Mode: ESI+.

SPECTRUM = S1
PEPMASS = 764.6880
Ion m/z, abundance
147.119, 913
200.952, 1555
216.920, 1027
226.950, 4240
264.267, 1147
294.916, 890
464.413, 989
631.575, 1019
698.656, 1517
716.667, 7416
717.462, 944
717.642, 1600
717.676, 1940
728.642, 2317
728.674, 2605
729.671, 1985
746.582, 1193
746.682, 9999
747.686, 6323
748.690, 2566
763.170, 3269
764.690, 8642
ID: Tentatively the lipid Cer 51:7;O2 (C51H89NO3, [M+H]+). Confidence 0.59. Eluted at 667 s.
Peak assignments: 264.267: C18H34N+; 631.575: C45H75O+; 698.656: C50H84N+; 716.667: C50H86NO+; 717.642: C49H83NO2+•; 717.676: C50H87NO+•; 728.642: C51H84O2+•; 729.671: C51H87NO+•; 746.682: C51H88NO2+; 747.686: C51H89NO2+•; 764.690: C51H90NO3+ precursor

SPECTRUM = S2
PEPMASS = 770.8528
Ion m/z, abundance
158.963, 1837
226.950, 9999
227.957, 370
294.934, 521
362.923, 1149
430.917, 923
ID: Reads as salt cluster ion (C11H7O18F6Na10+). A better scan would help confirm this. Confidence 0.88. Eluted at 678 s.

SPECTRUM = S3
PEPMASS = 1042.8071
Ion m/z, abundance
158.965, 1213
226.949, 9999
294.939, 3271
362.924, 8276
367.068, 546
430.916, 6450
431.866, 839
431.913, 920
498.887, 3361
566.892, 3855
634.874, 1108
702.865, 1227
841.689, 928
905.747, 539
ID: Reads as salt cluster ion (C15H11O26F6Na14+). Confidence 0.94. Eluted at 676 s.

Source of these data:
Source given for the study: animalia
Instrument: maXis
Preparation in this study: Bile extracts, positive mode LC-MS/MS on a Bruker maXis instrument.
Material: bile
Method: positive mode LC-MS/MS, maXis
Title: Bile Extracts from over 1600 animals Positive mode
Tags: Bile Acids, Animals, Bile Salts
